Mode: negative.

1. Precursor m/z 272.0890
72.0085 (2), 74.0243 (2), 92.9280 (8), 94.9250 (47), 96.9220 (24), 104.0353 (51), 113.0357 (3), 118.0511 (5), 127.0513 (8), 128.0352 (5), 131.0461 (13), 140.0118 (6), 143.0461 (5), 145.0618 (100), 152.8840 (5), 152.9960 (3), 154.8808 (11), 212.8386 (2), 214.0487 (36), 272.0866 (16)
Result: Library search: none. No confident formula.

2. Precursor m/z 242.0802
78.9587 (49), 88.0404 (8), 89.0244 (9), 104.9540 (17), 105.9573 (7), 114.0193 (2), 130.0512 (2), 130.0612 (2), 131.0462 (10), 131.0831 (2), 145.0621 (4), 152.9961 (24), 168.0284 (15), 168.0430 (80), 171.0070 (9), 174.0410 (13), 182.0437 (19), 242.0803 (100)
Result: Tentative composition C7H17NO6P-. Estimated probability 0.60.
Peaks: m/z 78.9587 O3P-; m/z 88.0404 C3H6NO2-; m/z 89.0244 C3H5O3-; m/z 152.9961 C3H6O5P- loss of C4H11NO; m/z 168.0430 C4H11NO4P- loss of C3H6O2; m/z 171.0070 C3H8O6P- loss of C4H9N; m/z 242.0803 C7H17NO6P- (precursor)

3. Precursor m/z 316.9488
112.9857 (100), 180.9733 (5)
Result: Likely salt cluster ion: C5HO6F6Na2-. Estimated probability 0.95.

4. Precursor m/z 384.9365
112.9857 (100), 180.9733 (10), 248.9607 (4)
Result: Likely salt cluster ion: C6O6F9Na2-. Estimated probability 0.96.

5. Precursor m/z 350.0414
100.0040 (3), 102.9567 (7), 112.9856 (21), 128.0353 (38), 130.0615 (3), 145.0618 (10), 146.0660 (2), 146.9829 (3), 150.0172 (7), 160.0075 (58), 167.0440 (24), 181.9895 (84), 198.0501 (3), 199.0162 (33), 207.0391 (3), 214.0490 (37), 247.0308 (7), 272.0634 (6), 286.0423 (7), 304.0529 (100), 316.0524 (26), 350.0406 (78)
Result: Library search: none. No confident formula. Losses from the precursor: H2S to 316.0524.

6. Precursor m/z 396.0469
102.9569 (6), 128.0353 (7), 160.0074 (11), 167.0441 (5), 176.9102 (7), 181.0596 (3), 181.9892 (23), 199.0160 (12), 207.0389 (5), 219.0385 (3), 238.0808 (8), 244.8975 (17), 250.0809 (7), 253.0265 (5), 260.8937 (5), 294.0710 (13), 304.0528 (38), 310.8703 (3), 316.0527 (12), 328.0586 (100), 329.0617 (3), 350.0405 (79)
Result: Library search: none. No confident formula. Losses from the precursor: CH2O2 to 350.0405.

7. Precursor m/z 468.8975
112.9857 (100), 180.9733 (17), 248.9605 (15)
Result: Likely salt cluster ion: C7H3O10F6Na3K-. Estimated probability 0.67.

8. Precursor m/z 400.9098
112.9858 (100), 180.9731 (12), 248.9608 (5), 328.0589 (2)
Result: Likely salt cluster ion: C6O6F9NaK-. Estimated probability 0.94.

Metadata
Organism or sample type: Homo sapiens
Acquired on: Thermo Q Exactive Orbitrap
Preparation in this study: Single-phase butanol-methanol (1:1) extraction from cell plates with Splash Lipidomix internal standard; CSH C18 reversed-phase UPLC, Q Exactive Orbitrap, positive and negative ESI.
Method: negative polarity, reversed-phase C18
Extract: butanol-methanol (1:1)
Strain: LNCaP AI
Material: LNCaP AI cells
Sample: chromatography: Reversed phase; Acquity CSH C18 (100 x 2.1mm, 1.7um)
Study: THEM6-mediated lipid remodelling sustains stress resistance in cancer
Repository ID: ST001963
